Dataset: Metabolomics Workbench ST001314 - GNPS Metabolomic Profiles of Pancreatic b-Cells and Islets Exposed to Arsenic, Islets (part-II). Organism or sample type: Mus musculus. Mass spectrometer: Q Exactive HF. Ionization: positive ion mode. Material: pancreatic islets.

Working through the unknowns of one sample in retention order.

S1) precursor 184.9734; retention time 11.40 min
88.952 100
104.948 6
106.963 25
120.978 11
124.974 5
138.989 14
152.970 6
Likely inorganic or metal-containing ion. Confidence 0.80.

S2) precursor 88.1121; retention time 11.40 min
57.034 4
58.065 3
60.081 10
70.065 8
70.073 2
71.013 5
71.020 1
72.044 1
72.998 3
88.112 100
Mass differences fit C2H4 to 60.081. Peaks explained: 60.081 C3H10N+, 58.065 C3H8N+. Ion C5H14N+, likely [M+H]+ of C5H13N; structure open.

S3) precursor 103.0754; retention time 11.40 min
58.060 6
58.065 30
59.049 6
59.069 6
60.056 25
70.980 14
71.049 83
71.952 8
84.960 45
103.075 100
Mass differences fit CH4O to 71.049. Ion C5H11O2+, likely [M+H]+ of C5H10O2; structure open.

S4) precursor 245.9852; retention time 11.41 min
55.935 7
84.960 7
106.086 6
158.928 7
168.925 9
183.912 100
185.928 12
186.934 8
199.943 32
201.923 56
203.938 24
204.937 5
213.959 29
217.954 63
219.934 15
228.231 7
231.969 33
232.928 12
Likely inorganic or metal-containing ion. Confidence 0.80.

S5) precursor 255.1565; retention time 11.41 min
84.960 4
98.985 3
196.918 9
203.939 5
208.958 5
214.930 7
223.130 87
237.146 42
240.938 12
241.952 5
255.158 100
Mass differences fit H2O to 237.146, CH4O to 223.130. Tentative composition C12H24NaO4+. Confidence 0.51.

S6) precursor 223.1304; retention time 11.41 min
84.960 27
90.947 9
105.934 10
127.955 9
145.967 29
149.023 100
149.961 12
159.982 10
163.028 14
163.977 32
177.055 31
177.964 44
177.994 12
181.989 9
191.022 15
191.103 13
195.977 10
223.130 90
Tentative composition C11H20NaO3+. The call may need more than this one scan. Much of the strong signal is not assigned to this ion.

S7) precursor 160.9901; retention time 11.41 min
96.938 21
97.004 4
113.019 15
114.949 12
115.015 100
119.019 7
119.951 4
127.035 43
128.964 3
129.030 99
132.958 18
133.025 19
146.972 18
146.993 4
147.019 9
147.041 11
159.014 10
Probably not a sample metabolite as such: magnesium adduct ion, MgC7H5OS+. Confidence 0.63.

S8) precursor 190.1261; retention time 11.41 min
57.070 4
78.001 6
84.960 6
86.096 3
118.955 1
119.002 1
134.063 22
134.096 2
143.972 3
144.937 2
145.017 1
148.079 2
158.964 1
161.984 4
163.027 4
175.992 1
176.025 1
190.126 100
Mass differences fit C3H6 to 148.079, C4H8 to 134.063. Tentative composition C9H20NOS+. Confidence 0.82.

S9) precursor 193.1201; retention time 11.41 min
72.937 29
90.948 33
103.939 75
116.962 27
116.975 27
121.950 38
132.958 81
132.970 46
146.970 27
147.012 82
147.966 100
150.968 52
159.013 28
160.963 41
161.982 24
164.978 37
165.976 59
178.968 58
Likely inorganic or metal-containing ion. Confidence 0.80.

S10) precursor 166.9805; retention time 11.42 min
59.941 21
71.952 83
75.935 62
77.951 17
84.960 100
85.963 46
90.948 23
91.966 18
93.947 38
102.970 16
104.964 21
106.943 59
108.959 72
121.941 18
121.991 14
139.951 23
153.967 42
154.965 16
Likely inorganic or metal-containing ion. Confidence 0.80.

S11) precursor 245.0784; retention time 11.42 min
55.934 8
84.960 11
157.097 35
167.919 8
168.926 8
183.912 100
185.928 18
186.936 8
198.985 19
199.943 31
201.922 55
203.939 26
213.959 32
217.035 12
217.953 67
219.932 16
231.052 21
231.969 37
Ion formula C12H14NaO4+; adduct and structure open. Another ion of the same compound would help confirm this.

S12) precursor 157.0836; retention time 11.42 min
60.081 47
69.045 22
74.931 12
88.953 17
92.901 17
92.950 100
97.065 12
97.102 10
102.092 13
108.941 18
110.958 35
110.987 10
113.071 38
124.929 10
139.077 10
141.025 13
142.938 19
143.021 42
Tentative composition C6H14NaO3+. The call may need more than this one scan.

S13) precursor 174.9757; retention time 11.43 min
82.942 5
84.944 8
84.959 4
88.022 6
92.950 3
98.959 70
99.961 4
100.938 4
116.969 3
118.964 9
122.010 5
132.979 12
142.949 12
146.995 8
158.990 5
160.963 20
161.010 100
Likely inorganic or metal-containing ion. Confidence 0.80.

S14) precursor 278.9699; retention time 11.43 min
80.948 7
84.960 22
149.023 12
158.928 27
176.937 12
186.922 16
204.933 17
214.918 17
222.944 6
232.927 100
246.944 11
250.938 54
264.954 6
Likely inorganic or metal-containing ion. Confidence 0.80.

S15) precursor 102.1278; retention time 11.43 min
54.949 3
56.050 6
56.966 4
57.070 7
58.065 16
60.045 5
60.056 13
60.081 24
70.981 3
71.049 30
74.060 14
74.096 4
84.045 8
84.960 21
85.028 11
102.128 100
Mass differences fit C2H4 to 74.096, C3H6 to 60.081, C2H7N to 57.070. Ion formula C6H16N+; adduct and structure open.
